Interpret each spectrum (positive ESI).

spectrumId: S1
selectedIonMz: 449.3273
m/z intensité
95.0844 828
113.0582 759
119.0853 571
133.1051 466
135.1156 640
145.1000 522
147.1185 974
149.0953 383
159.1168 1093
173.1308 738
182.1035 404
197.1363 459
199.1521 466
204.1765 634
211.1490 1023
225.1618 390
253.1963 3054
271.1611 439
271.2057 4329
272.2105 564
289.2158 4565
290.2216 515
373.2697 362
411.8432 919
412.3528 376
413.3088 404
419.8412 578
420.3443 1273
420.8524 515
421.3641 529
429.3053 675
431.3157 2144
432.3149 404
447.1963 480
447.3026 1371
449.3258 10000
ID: Tentative composition C27H45O5+. tR 6.1 min.

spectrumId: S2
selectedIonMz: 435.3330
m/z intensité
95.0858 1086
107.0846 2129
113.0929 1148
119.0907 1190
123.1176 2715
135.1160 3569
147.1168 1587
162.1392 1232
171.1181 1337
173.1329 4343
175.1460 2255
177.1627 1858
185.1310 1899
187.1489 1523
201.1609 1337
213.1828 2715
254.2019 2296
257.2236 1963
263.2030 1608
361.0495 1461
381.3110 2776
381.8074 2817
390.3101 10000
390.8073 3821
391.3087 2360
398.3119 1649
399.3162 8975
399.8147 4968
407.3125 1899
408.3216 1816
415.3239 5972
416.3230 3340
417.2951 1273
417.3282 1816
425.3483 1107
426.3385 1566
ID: Neutral losses: HCN to 408.3216. Small ions: 173.1329 C13H17+, 147.1168 C11H15+, 123.1176 C9H15+, 95.0858 C7H11+. Formula: undetermined. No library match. tR 6.2 min.

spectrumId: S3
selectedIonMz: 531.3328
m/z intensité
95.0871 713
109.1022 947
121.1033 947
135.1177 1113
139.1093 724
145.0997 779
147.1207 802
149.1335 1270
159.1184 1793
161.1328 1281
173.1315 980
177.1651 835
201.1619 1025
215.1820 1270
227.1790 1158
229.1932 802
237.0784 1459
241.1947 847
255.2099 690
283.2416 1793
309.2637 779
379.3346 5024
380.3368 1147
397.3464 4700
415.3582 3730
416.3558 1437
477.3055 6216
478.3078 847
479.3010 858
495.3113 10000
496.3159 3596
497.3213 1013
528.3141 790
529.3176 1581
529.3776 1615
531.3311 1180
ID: Tentative composition C28H51O7S+. This scan alone may not settle the call. tR 6.2 min.

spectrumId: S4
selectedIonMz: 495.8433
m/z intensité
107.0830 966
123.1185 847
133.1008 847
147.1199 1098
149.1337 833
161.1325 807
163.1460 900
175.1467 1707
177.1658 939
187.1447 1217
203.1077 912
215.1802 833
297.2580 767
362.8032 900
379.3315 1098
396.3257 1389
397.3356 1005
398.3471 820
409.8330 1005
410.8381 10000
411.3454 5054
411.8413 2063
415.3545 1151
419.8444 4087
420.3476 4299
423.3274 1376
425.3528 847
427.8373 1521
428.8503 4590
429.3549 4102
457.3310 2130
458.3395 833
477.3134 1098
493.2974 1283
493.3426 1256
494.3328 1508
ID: Small ions: 161.1325 C12H17+, 133.1008 C10H13+. Formula: undetermined. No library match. tR 6.2 min.

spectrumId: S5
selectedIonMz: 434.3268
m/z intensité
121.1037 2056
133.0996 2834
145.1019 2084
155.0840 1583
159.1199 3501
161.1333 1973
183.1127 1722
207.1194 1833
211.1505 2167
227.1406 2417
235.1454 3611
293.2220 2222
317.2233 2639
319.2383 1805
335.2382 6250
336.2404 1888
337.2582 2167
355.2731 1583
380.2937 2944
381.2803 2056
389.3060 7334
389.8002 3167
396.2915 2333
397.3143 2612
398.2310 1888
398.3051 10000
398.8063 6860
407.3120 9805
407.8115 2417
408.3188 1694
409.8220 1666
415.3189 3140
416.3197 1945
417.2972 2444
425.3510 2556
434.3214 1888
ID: Composition C26H44NO4+; not identified further. tR 6.3 min.

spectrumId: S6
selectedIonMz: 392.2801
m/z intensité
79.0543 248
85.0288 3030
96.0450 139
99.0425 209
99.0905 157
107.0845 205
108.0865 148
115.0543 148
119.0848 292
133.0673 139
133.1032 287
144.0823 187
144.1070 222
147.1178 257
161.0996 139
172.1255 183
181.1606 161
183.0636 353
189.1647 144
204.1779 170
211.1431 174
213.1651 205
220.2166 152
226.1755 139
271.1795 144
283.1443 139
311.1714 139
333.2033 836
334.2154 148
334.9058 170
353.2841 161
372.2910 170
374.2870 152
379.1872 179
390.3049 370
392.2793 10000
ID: Tentative composition C23H38NO4+. Estimated probability 0.81. tR 6.3 min.
Fragment ions: 79.0543 C6H7+; 85.0288 C4H5O2+; 96.0450 C5H6NO+; 115.0543 C9H7+; 119.0848 C9H11+; 147.1178 C11H15+; 189.1647 C14H21+; 392.2793 precursor

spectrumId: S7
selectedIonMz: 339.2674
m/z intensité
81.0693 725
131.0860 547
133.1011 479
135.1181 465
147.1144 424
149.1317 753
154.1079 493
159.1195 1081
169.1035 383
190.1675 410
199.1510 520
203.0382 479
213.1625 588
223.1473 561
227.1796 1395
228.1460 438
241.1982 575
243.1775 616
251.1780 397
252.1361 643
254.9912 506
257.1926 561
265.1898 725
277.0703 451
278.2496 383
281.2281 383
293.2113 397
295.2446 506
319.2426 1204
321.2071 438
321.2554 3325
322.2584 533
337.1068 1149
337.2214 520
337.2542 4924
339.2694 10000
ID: Tentative composition C24H35O+. tR 6.5 min.

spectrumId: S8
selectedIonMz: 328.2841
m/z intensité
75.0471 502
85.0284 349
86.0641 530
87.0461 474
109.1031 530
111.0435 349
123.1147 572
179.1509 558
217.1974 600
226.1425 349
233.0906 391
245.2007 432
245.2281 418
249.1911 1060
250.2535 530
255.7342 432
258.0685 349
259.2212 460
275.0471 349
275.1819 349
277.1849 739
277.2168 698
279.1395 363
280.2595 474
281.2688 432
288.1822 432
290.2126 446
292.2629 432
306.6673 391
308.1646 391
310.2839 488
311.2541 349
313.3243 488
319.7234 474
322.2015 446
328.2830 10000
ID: Tentative composition C19H38NO3+. tR 6.5 min.

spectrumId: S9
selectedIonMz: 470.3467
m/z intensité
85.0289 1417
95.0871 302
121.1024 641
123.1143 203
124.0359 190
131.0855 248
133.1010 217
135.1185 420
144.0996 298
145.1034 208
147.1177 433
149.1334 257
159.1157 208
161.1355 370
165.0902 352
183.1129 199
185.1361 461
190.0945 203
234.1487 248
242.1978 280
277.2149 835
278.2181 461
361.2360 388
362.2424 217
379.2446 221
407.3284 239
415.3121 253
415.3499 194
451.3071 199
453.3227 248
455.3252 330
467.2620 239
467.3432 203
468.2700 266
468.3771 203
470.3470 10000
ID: Tentative composition C26H48NO6+. tR 6.5 min.

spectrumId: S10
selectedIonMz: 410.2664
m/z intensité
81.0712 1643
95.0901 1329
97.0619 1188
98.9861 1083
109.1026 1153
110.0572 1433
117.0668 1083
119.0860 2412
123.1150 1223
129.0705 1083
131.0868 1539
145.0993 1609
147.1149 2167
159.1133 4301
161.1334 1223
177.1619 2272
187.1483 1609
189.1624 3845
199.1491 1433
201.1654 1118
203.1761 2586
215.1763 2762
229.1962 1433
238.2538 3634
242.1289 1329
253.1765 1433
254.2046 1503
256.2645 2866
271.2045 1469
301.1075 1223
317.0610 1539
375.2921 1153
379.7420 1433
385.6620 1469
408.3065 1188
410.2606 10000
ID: Small ions: 161.1334 C12H17+, 159.1133 C7H15N2O2+, 129.0705 C10H9+, 119.0860 C9H11+. Formula: undetermined. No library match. tR 6.6 min.

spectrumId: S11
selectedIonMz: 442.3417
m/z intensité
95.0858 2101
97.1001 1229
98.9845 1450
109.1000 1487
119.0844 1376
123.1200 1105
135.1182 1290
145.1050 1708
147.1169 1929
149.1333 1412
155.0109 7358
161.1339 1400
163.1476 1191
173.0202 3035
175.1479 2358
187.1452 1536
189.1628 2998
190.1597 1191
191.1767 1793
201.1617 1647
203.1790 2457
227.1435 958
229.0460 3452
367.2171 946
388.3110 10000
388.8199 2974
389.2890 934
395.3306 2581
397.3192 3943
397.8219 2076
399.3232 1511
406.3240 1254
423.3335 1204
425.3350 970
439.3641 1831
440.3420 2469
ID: Neutral losses: 3 H2O to 388.3110. Small ions: 163.1476 C12H19+, 149.1333 C11H17+, 147.1169 C11H15+, 95.0858 C7H11+. Formula: undetermined. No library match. tR 6.9 min.

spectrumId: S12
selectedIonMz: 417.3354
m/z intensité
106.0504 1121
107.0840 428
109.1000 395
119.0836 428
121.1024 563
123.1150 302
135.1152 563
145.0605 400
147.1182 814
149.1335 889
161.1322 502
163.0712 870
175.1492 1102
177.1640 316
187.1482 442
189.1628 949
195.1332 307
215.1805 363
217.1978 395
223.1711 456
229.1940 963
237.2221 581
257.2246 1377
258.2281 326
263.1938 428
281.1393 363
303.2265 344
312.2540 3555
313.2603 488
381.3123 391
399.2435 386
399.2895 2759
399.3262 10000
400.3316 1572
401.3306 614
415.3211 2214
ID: Composition C27H45O3+; not identified further. tR 6.9 min.

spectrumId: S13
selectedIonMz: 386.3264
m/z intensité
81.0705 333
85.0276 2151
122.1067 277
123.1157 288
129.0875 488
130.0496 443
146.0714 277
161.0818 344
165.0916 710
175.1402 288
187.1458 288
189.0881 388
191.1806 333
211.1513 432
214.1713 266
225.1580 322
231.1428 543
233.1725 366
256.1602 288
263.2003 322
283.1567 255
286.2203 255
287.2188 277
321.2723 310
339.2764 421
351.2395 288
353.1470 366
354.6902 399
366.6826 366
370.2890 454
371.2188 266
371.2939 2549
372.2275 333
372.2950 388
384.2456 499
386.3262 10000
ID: Tentative composition C22H44NO4+. tR 7.1 min.

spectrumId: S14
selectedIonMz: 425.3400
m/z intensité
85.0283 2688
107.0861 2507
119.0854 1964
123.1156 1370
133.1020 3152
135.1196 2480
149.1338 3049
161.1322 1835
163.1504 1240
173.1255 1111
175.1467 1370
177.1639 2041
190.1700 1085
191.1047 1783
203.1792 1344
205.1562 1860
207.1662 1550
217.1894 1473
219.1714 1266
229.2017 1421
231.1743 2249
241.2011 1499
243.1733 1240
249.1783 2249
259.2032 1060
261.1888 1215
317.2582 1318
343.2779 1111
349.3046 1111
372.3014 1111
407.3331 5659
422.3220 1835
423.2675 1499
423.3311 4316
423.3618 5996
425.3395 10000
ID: Tentative composition C29H45O2+. This scan alone may not settle the call. tR 7.2 min.

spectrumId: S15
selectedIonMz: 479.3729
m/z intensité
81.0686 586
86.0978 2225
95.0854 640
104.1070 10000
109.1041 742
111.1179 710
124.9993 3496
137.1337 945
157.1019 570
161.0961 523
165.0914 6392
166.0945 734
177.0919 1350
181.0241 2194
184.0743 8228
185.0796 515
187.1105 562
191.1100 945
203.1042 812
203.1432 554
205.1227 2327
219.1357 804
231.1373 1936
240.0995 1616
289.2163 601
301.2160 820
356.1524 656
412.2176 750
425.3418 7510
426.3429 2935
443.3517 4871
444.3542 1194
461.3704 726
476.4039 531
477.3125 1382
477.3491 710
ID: Neutral losses: 2 H2O to 443.3517, 3 H2O to 425.3418. Small ions: 157.1019 C12H13+, 104.1070 C5H14NO+, 95.0854 C7H11+. Formula: undetermined. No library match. tR 7.5 min.

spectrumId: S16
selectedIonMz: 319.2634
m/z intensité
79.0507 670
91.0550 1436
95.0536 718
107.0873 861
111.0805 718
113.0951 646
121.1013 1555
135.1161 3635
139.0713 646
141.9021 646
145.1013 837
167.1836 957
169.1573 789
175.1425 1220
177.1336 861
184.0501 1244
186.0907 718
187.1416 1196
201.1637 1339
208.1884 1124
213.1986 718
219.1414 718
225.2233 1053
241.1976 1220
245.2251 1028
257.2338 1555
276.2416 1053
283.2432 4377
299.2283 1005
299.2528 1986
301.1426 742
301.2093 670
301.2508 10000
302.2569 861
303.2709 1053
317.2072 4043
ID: Composition C21H35O2+; not identified further. tR 7.6 min.

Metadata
Species: Mus musculus
MS platform: maXis
Material: cecum
Treatment: Streptococcus with saline
Dataset: CalTech murine model autism study
Keywords: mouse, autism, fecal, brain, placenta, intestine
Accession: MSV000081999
